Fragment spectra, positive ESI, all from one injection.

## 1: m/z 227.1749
++++ [>70%]: m/z 114.092 [C6H12NO+]
++ [10-30%]: m/z 86.096 [C5H12N+], 149.051, 159.109, 183.115, 211.096
+ [<10%]: m/z 115.097, 117.077, 118.073, 210.067
Annotation: Ion formula probably C12H23N2O2+. Estimated probability 0.84. Observed at 85 s.

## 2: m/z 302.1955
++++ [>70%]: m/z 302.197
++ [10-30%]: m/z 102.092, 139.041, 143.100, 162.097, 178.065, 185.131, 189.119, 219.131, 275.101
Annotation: Composition C15H28NO5+; not identified further. A better scan would help confirm this. Observed at 85 s.

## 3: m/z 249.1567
++++ [>70%]: m/z 136.074 [C6H11NNaO+]
++ [10-30%]: m/z 137.073, 143.105, 152.030, 154.086 [C8H12NO2+ (C4H10NNa lost)], 203.103 [C11H16NaO2+ (CH6N2 lost)], 233.083
+ [<10%]: m/z 108.082 [C7H10N+], 110.072, 114.093 [C6H12NO+]
Annotation: Composition C12H22N2NaO2+; not identified further. A better scan would help confirm this. Estimated probability 0.98. Observed at 86 s.

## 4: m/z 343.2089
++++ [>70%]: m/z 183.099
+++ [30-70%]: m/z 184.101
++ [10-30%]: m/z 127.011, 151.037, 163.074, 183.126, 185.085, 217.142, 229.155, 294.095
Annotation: Composition C16H32NaO6+; not identified further. A better scan would help confirm this. Much of the strong signal is not assigned to this ion. Observed at 87 s.

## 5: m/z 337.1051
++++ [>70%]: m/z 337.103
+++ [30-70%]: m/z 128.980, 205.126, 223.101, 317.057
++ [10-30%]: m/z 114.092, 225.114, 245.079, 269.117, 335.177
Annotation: Composition C18H18NaO5+; not identified further. Another ion of the same compound would help confirm this. Observed at 87 s.

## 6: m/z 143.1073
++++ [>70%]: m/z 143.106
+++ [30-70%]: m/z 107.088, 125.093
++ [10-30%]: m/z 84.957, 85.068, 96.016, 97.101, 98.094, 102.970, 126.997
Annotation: Ion formula probably C8H15O2+. A better scan would help confirm this. Observed at 92 s.

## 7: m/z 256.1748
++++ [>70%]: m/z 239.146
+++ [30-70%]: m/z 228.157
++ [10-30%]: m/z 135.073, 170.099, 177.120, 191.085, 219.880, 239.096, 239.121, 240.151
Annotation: Ranked ion formulas (unconfirmed): C14H26NOS+ 0.30. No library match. Observed at 98 s.

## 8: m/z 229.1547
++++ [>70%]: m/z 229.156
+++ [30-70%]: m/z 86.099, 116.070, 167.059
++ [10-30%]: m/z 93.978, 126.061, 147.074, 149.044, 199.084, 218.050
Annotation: Ion formula probably C11H21N2O3+. A better scan would help confirm this. Much of the strong signal is not assigned to this ion. Observed at 98 s.

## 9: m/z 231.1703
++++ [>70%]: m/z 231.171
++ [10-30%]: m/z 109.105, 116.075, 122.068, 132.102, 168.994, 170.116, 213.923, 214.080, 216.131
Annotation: Ion formula probably C11H23N2O3+. A better scan would help confirm this. Observed at 103 s.

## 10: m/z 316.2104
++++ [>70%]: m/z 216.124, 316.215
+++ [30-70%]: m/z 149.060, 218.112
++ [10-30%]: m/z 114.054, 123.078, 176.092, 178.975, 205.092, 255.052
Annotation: Ion formula probably C16H30NO5+. Observed at 112 s.

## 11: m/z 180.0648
++++ [>70%]: m/z 105.035 [C7H5O+ (C2H5NO2 lost)]
+++ [30-70%]: m/z 180.066 [C9H10NO3+ (precursor)]
++ [10-30%]: m/z 106.032, 135.952, 140.076, 162.056 [C9H8NO2+ (H2O lost)], 163.064
+ [<10%]: m/z 97.069, 136.077 [C8H10NO+ (CO2 lost)], 160.958
Annotation: Ion C9H10NO3+, likely [M+H]+ of C9H9NO3; structure open. A better scan would help confirm this. Estimated probability 0.85. Observed at 112 s.
Possible structures for C9H9NO3 [M+H]+ (probability): Hippuric acid, O=C(O)CNC(=O)c1ccccc1 (39%) | other (61%)

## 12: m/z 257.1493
++++ [>70%]: m/z 111.081 [C7H11O+], 130.049 [C5H8NO3+], 147.077 [C5H11N2O3+], 257.150 [C12H21N2O4+ (precursor)]
++ [10-30%]: m/z 101.069 [C4H9N2O+], 125.092, 128.107 [C7H14NO+], 129.068 [C5H9N2O2+], 147.055, 241.129
Annotation: Ion C12H21N2O4+, likely [M+H]+ of C12H20N2O4; structure open. Likely class: Carboxylic acids and derivatives. Estimated probability 0.88. Observed at 114 s.
Possible structures for C12H20N2O4 [M+H]+ (probability): N(2)-[(2E)-3-methylhex-2-enoyl]-glutamine, CCCC(C)=CC(=O)NC(CCC(N)=O)C(=O)O (30%) | 5-amino-2-(hept-2-enoylamino)-5-oxopentanoic acid, CCCCC=CC(=O)NC(CCC(N)=O)C(=O)O (in silico) (3%) | other (67%)

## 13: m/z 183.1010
++++ [>70%]: m/z 183.101 [C10H15O3+ (precursor)]
+++ [30-70%]: m/z 165.093
++ [10-30%]: m/z 81.070 [C6H9+], 93.069 [C7H9+ (C3H6O3 lost)], 100.047, 109.099, 123.079 [C8H11O+ (C2H4O2 lost)], 125.039, 125.060 [C7H9O2+ (C3H6O lost)], 165.057
Annotation: Ion formula probably C10H15O3+. Estimated probability 0.82. Observed at 114 s.
Possible structures for C10H14O3 [M+H]+ (probability): 2-(2-oxopropyl)-3-propan-2-yl-2H-furan-5-one, CC(=O)CC1OC(=O)C=C1C(C)C (4%) | 5-(2-oxopropyl)-5-propan-2-ylfuran-2-one, CC(=O)CC1(C(C)C)C=CC(=O)O1 (4%) | 2-(2-formyl-3-methylcyclopentyl)propanedial, CC1CCC(C(C=O)C=O)C1C=O (4%) | other (88%)

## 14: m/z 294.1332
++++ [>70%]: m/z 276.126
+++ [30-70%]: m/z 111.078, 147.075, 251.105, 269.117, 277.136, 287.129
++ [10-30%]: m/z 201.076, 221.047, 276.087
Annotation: Ion formula probably C15H20NO5+. A better scan would help confirm this. Much of the strong signal is not assigned to this ion. Observed at 114 s.

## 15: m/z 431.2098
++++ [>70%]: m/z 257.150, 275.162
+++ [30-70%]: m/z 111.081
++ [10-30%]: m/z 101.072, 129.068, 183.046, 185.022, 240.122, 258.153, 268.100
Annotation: Low-mass fragments fit 101.072 C4H9N2O+. Formula: undetermined. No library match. Observed at 115 s.

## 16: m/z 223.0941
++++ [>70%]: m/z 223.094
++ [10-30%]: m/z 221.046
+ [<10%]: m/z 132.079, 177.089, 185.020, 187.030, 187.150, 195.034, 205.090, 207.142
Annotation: Composition C10H16NaO4+; not identified further. A better scan would help confirm this. Observed at 121 s.

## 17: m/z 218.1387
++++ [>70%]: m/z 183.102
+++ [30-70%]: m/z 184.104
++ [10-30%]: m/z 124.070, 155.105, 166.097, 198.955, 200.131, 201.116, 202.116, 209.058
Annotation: Composition C10H20NO4+; not identified further. Observed at 121 s.

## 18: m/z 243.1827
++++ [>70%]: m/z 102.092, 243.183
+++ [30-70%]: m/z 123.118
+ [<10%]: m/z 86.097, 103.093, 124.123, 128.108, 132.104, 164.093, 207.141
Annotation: Low-mass fragments fit 123.118 C9H15+, 86.097 C5H12N+. Formula: undetermined. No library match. Observed at 122 s.

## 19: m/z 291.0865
++++ [>70%]: m/z 139.040 [C7H7O3+]
+++ [30-70%]: m/z 123.043 [C7H7O2+], 291.088 [C15H15O6+ (precursor)]
++ [10-30%]: m/z 140.042, 147.043 [C9H7O2+], 161.062 [C10H9O2+], 165.057, 207.066 [C11H11O4+ (C4H4O2 lost)]
+ [<10%]: m/z 163.042, 195.095
Annotation: Ion C15H15O6+, likely [M+H]+ of C15H14O6; structure open. Likely class: Flavonoids. Estimated probability 0.87. Observed at 122 s.
Possible structures for C15H14O6 [M+H]+ (probability): epicatechin, Oc1cc(O)c2c(c1)OC(c1ccc(O)c(O)c1)C(O)C2 (26%) | 2-(2,3-dihydroxyphenyl)-3,4-dihydro-2H-chromene-3,5,7-triol, Oc1cc(O)c2c(c1)OC(c1cccc(O)c1O)C(O)C2 (12%) | other (62%)

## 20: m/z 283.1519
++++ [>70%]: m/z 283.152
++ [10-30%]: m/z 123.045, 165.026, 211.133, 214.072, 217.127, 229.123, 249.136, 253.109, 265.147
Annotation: Ion formula probably C15H23O5+. A better scan would help confirm this. Observed at 124 s.

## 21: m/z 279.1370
++++ [>70%]: m/z 162.023 [C5H8NO3S+], 262.111 [C11H20NO4S+ (NH3 lost)]
+++ [30-70%]: m/z 279.136 [C11H23N2O4S+ (precursor)]
++ [10-30%]: m/z 116.017 [C4H6NOS+], 263.116
+ [<10%]: m/z 83.086 [C6H11+], 129.057, 159.084 [C8H15OS+], 164.021, 264.105
Annotation: Ion C11H23N2O4S+, likely [M+H]+ of C11H22N2O4S; structure open. Likely class: Carboxylic acids and derivatives. Estimated probability 0.73. Observed at 125 s.

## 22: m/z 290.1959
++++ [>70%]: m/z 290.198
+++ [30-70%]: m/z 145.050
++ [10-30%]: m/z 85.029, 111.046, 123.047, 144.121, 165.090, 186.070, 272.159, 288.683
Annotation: Low-mass fragments fit 85.029 C4H5O2+. Formula: undetermined. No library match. Observed at 126 s.

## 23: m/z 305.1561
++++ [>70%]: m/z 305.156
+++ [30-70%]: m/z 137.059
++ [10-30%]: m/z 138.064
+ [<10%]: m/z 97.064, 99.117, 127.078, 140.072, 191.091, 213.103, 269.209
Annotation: Composition C12H26NaO7+; not identified further. Another ion of the same compound would help confirm this. Observed at 126 s.

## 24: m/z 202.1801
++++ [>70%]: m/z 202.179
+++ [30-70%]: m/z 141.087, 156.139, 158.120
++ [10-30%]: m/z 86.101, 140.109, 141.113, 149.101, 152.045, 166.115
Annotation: Ion formula probably C11H24NO2+. A better scan would help confirm this. Much of the strong signal is not assigned to this ion. Observed at 127 s.

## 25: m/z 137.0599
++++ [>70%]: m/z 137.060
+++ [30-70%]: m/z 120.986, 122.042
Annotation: Ion formula probably C8H9O2+. A better scan would help confirm this. Observed at 128 s.

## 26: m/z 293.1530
++++ [>70%]: m/z 179.049 [C5H11N2O3S+]
++ [10-30%]: m/z 162.023 [C5H8NO3S+], 293.153 [C12H25N2O4S+ (precursor)]
+ [<10%]: m/z 97.101 [C7H13+], 180.051, 181.044
Annotation: [M+H]+ of C12H24N2O4S; probably S-(1-hydroxy-3-methylhexan-3-yl)-cysteinylglycine, CCCC(C)(CCO)SCC(N)C(=O)NCC(=O)O or a near isomer. Likely class: Carboxylic acids and derivatives. Estimated probability 0.73. Observed at 130 s.
Possible structures for C12H24N2O4S [M+H]+ (probability): S-(1-hydroxy-3-methylhexan-3-yl)-cysteinylglycine, CCCC(C)(CCO)SCC(N)C(=O)NCC(=O)O (73%) | other (27%)

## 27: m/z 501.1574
++++ [>70%]: m/z 501.158 [C20H30NaO13+ (precursor)]
++ [10-30%]: m/z 171.118 [C13H15+], 179.048, 185.085, 240.122, 285.168, 292.185, 293.155, 467.046, 485.262
Annotation: Ion formula probably C20H30NaO13+. Another ion of the same compound would help confirm this. Estimated probability 0.73. Observed at 131 s.

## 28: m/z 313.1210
++++ [>70%]: m/z 91.057 [C4H11S+], 162.022 [C5H8NO3S+], 179.050
+++ [30-70%]: m/z 102.093 [C5H12NO+], 105.070 [C8H9+], 116.016 [C4H6NOS+], 117.069 [C9H9+], 135.083 [C6H15OS+], 149.060 [C9H9O2+], 313.126 [C14H21N2O4S+ (precursor)]
Annotation: Ion C14H21N2O4S+, likely [M+H]+ of C14H20N2O4S; structure open. Likely class: Carboxylic acids and derivatives. A better scan would help confirm this. Estimated probability 0.91. Observed at 131 s.

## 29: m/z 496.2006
++++ [>70%]: m/z 185.081 [C9H13O4+]
++ [10-30%]: m/z 97.101 [C7H13+], 114.061, 153.061, 179.049 [C13H7O+], 293.151, 299.143, 317.120 [C14H21O8+], 347.135 [C15H23O9+], 397.819
Annotation: Tentatively Kelampayoside A, COc1cc(OC2OC(COC3OCC(O)(CO)C3O)C(O)C(O)C2O)cc(OC)c1OC or a related isomer (C20H30O13, [M+NH4]+). A better scan would help confirm this. Estimated probability 0.64. Observed at 131 s.

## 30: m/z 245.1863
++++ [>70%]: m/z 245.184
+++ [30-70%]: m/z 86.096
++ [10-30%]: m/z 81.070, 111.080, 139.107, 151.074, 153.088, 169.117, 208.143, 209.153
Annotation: Composition C12H25N2O3+; not identified further. A better scan would help confirm this. Observed at 134 s.

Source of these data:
Sample origin: Homo sapiens
MS platform: maXis
Preparation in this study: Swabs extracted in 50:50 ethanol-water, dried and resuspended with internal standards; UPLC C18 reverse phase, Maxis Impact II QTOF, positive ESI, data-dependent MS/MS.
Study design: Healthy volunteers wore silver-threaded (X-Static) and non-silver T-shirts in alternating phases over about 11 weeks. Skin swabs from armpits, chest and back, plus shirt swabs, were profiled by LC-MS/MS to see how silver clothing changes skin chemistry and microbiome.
This injection: method: reverse phase C18, positive ESI, Maxis Impact II; material: skin swab, armpit; time: Week 9; clinical group: healthy
Title: Lululemon clothes study
